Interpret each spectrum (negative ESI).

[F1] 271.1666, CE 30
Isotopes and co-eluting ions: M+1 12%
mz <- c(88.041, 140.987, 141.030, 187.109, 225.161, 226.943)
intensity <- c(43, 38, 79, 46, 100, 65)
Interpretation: Tentative composition C13H23N2O4-. Estimated probability 0.80. Eluted at 202 s.
Fragment ions: 88.041 C3H6NO2- (loss of C10H17NO2) | 141.030 C5H5N2O3- (loss of C8H18O) | 187.109 C8H15N2O3- (loss of C5H8O) | 225.161 C12H21N2O2- (loss of CH2O2)

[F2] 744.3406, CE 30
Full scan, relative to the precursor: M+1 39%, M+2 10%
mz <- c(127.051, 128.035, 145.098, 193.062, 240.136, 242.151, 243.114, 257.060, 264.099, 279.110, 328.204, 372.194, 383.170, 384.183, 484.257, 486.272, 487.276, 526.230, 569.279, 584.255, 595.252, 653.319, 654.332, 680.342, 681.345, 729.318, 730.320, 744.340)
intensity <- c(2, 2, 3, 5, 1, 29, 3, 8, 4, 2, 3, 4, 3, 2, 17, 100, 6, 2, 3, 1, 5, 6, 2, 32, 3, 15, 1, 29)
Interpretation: Likely formula C35H51N7O9S ([M-H]-, ion C35H50N7O9S-). Estimated probability 0.82. Eluted at 201 s.
Ranked candidates for C35H51N7O9S [M-H]-: CS(=O)CCC(NC(=O)C1CCC(=O)N1)C(=O)N1CCCC1C(=O)NC(Cc1ccccc1)C(=O)N1CCCC1C(=O)NC(CCCCN)C(=O)O (in silico): 17% | something else: 83%
Fragment ions: 193.062 C9H9N2O3- | 242.151 C11H20N3O3- | 653.319 C34H45N4O9- (loss of CH5N3S) | 680.342 C34H46N7O8- (loss of CH4OS) | 729.318 C34H47N7O9S-• | 744.340 C35H50N7O9S- precursor

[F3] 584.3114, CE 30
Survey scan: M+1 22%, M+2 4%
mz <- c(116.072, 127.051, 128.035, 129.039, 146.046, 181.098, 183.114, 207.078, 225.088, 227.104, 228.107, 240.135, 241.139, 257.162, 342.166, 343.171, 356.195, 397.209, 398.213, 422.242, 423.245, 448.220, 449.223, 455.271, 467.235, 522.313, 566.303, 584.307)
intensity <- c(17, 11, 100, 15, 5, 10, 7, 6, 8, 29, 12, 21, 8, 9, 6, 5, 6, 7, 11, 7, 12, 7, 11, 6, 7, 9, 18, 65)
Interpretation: Likely formula C26H44N6O9 ([M-H]-, ion C26H43N6O9-). What was isolated is the M+1 isotope of that ion. Estimated probability 0.87. Eluted at 201 s.

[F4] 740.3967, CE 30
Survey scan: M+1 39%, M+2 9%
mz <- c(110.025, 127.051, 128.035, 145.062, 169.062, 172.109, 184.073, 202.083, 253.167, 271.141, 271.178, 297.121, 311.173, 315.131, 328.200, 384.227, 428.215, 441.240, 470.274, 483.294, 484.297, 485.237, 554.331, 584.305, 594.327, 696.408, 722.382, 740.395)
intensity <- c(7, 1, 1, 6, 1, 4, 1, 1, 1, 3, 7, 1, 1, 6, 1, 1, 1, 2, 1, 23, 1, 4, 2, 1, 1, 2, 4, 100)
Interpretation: Tentative formulas, best first: C41H51FN7O5- (score 0.86, explains 97%). The first would be C41H52FN7O5 as [M-H]-. Under C41H51FN7O5-: peaks explained: 722.382 C41H49FN7O4-, 584.305 C34H39FN5O3-, 485.237 C29H30FN4O2-, 483.294 C31H36FN4-, 428.215 C27H27FN3O-, 315.131 C21H16FN2-, 271.141 C11H19N4O4-, 184.073 C7H10N3O3-, 172.109 C7H14N3O2-, 145.062 C5H9N2O3-, 128.035 C5H6NO3-, 127.051 C5H7N2O2-, 110.025 C5H4NO2-. Eluted at 201 s.

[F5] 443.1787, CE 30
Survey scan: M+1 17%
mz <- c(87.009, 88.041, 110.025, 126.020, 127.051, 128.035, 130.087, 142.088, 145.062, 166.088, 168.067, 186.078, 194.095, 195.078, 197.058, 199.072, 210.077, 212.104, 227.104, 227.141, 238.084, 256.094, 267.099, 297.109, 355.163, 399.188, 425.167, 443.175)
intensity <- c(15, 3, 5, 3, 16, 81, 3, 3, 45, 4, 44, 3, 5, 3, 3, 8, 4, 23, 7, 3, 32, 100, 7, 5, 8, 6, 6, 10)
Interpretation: Probably not a sample metabolite as such: magnesium adduct ion, MgC16H34NO9Cl-. Estimated probability 0.53. Eluted at 201 s.

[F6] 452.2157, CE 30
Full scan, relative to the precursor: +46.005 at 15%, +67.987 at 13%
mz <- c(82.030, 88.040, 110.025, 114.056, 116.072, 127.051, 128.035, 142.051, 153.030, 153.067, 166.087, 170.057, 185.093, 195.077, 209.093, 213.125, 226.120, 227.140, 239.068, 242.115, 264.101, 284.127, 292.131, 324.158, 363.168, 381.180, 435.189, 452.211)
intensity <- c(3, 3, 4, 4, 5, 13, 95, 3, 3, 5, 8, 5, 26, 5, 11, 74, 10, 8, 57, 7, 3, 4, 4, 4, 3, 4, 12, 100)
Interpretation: Losses from the precursor: NH3 to 435.189. Tentative formulas, best first: C20H30N5O7- (score 0.78, explains 100%). The first would be C20H31N5O7 as [M-H]-. Under C20H30N5O7-: fragment formulas: 435.189 C20H27N4O7-, 292.131 C14H18N3O4-, 242.115 C10H16N3O4-, 239.068 C10H11N2O5-, 227.140 C11H19N2O3-, 226.120 C10H16N3O3-, 213.125 C10H17N2O3-, 209.093 C10H13N2O3-, 195.077 C9H11N2O3-, 185.093 C8H13N2O3-, 170.057 C6H8N3O3-, 166.087 C9H12NO2-, 153.067 C7H9N2O2-, 128.035 C5H6NO3-, 127.051 C5H7N2O2-, 116.072 C5H10NO2-. Eluted at 199 s.

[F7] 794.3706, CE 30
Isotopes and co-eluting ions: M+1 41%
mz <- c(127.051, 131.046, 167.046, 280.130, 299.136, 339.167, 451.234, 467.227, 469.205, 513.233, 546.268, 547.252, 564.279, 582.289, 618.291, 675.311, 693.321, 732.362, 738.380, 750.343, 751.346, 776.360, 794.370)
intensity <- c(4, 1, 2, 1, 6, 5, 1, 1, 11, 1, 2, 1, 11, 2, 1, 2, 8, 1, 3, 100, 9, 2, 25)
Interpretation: Likely formula C34H53N9O13 ([M-H]-, ion C34H52N9O13-). Estimated probability 0.75. Eluted at 202 s.
Fragment ions: 299.136 C12H19N4O5- | 693.321 C30H45N8O11- (loss of C4H7NO2) | 750.343 C32H48N9O12- (loss of C2H4O) | 794.370 C34H52N9O13- precursor

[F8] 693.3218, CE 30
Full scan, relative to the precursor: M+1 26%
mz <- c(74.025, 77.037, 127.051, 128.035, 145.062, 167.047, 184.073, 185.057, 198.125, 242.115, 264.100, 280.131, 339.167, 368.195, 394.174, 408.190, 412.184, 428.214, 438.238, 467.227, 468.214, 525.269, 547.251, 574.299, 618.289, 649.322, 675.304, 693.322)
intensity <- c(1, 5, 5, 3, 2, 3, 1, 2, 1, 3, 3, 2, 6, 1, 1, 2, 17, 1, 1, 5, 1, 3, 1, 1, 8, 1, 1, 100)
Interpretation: Tentative composition C30H45N8O11-. Estimated probability 0.61. Eluted at 201 s.
Fragment ions: 74.025 C2H4NO2- | 127.051 C5H7N2O2- | 128.035 C5H6NO3- | 145.062 C5H9N2O3- | 167.047 C7H7N2O3- | 184.073 C7H10N3O3- | 185.057 C7H9N2O4- | 198.125 C9H16N3O2- | 368.195 C16H26N5O5- | 394.174 C17H24N5O6- | 408.190 C18H26N5O6- | 467.227 C20H31N6O7- | 468.214 C25H30N3O6- | 547.251 C25H35N6O8- (loss of C5H10N2O3) | 618.289 C28H40N7O9- (loss of C2H5NO2) | 693.322 C30H45N8O11- precursor

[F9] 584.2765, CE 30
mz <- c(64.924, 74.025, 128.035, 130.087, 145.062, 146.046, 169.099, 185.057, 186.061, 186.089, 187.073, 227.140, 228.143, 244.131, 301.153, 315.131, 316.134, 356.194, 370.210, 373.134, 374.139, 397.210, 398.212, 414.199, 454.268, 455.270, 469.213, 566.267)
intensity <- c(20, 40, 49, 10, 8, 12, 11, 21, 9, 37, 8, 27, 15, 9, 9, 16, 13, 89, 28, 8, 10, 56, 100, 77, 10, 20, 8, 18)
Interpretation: Likely formula C25H40N6O10 ([M-H]-, ion C25H39N6O10-). What was isolated is the M+1 isotope of that ion. Estimated probability 0.92. The spectrum may be mixed. Eluted at 199 s.

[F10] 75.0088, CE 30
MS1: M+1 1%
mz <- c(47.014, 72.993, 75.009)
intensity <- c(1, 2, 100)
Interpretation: Ion formula C2H3O3-; adduct and structure open. Possibly formed in the source. Eluted at 199 s.

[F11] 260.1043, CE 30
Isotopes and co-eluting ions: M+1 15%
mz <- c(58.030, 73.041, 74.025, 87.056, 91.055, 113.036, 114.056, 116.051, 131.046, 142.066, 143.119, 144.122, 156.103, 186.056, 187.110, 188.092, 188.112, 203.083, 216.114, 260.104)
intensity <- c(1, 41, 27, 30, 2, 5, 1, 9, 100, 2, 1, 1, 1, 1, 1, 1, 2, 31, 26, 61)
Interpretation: [M-H]- of C13H15N3O3; probably Glycyl-tryptophan, NCC(=O)NC(Cc1c[nH]c2ccccc12)C(=O)O or a near isomer. Likely class: Carboxylic acids and derivatives. Estimated probability 0.74. Eluted at 201 s.
Ranked candidates for C13H15N3O3 [M-H]-: Glycyl-tryptophan, NCC(=O)NC(Cc1c[nH]c2ccccc12)C(=O)O: 74% | something else: 26%
Fragment ions: 73.041 C2H5N2O- (loss of C11H9NO2) | 74.025 C2H4NO2- (loss of C11H10N2O) | 87.056 C3H7N2O- (loss of C10H7NO2) | 113.036 C4H5N2O2- (loss of C9H9NO) | 116.051 C8H6N- (loss of C5H8N2O3) | 131.046 C4H7N2O3- (loss of C9H7N) | 203.083 C11H11N2O2- (loss of C2H3NO) | 216.114 C12H14N3O- (loss of CO2) | 260.104 C13H14N3O3- precursor

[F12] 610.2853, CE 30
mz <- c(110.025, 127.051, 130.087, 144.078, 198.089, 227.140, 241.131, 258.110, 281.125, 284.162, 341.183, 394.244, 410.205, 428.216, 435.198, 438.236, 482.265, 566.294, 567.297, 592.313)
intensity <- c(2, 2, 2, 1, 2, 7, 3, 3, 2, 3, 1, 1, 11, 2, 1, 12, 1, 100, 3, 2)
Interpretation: Tentative composition C26H40N7O10-. Estimated probability 0.53. The spectrum may be mixed. Eluted at 202 s.
Fragment ions: 227.140 C11H19N2O3- | 566.294 C25H40N7O8- (loss of CO2)

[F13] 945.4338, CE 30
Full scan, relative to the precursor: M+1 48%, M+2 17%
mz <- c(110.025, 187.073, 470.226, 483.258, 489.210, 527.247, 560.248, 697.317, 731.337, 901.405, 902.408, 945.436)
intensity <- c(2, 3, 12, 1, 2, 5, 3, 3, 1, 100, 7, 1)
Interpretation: [M-H]- of C42H62N10O15; a weak lead is CC(C)CC(NC(=O)CNC(=O)C1CC(O)CN1C(=O)C(NC(=O)CNC(=O)C1CC(O)CN1C(=O)C(Cc1ccccc1)NC(=O)CN)C(C)O)C(=O)N1CC(O)CC1C(=O)NCC(=O)O or something close to it. Estimated probability 0.52. Eluted at 202 s.
Ranked candidates for C42H62N10O15 [M-H]-: CC(C)CC(NC(=O)CNC(=O)C1CC(O)CN1C(=O)C(NC(=O)CNC(=O)C1CC(O)CN1C(=O)C(Cc1ccccc1)NC(=O)CN)C(C)O)C(=O)N1CC(O)CC1C(=O)NCC(=O)O: 52% | something else: 48%
Fragment ions: 901.405 C40H57N10O14- (loss of C2H4O) | 945.436 C42H61N10O15- precursor

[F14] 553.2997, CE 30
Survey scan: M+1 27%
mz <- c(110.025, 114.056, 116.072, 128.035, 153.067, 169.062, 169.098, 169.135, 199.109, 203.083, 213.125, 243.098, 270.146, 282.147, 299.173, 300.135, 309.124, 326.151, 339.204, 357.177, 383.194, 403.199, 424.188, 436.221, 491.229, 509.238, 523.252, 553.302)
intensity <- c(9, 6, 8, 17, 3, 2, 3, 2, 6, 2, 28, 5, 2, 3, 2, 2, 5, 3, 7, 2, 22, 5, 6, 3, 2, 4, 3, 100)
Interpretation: Tentative composition C25H41N6O8-. Estimated probability 0.62. Eluted at 202 s.
Fragment ions: 110.025 C5H4NO2- | 114.056 C5H8NO2- | 116.072 C5H10NO2- | 128.035 C5H6NO3- | 153.067 C7H9N2O2- | 169.062 C7H9N2O3- | 169.098 C8H13N2O2- | 169.135 C9H17N2O- | 199.109 C9H15N2O3- | 203.083 C11H11N2O2- | 213.125 C10H17N2O3- | 243.098 C10H15N2O5- | 270.146 C12H20N3O4- | 282.147 C13H20N3O4- | 299.173 C13H23N4O4- | 300.135 C16H18N3O3- | 339.204 C16H27N4O4- | 357.177 C15H25N4O6- (loss of C10H16N2O2) | 383.194 C17H27N4O6- (loss of C8H14N2O2) | 403.199 C20H27N4O5- (loss of C5H14N2O3) | 424.188 C23H26N3O5- (loss of C2H15N3O3) | 436.221 C20H30N5O6- (loss of C5H11NO2) | 509.238 C22H33N6O8- (loss of C3H8) | 523.252 C23H35N6O8- (loss of C2H6) | 553.302 C25H41N6O8- precursor

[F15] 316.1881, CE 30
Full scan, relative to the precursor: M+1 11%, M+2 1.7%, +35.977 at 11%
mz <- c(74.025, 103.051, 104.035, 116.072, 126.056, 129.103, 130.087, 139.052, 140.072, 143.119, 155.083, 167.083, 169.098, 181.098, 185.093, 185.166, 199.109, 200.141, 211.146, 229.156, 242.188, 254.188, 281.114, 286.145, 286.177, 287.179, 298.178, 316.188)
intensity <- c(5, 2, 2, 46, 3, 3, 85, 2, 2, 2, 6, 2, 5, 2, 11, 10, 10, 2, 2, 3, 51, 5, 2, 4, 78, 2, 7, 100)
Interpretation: [M-H]- of C14H27N3O5; a weak lead is Ser-Val-Leu, CC(C)CC(NC(=O)C(NC(=O)C(N)CO)C(C)C)C(=O)O or something close to it. Likely class: Carboxylic acids and derivatives. Estimated probability 0.51. Eluted at 202 s.
Fragment ions: 74.025 C2H4NO2- | 116.072 C5H10NO2- | 130.087 C6H12NO2- (loss of C8H14N2O3) | 155.083 C7H11N2O2- (loss of C7H15NO3) | 169.098 C8H13N2O2- (loss of C6H13NO3) | 185.093 C8H13N2O3- (loss of C6H13NO2) | 185.166 C10H21N2O- (loss of C4H5NO4) | 199.109 C9H15N2O3- (loss of C5H11NO2) | 229.156 C11H21N2O3- (loss of C3H5NO2) | 242.188 C12H24N3O2- (loss of C2H2O3) | 254.188 C13H24N3O2- (loss of CH2O3) | 286.177 C13H24N3O4- (loss of CH2O) | 298.178 C14H24N3O4- (loss of H2O) | 316.188 C14H26N3O5- precursor

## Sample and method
Organism: Lacticaseibacillus casei
Acquired on: Thermo Orbitrap Exploris 120
Genotype: evolved strain
Treatment: hydrogen peroxide oxidative stress
Material: bacterial cells
Time: 2 hours
Dose: 1.5 mM
Medium: MRS
Method: negative ion mode, reversed phase
Data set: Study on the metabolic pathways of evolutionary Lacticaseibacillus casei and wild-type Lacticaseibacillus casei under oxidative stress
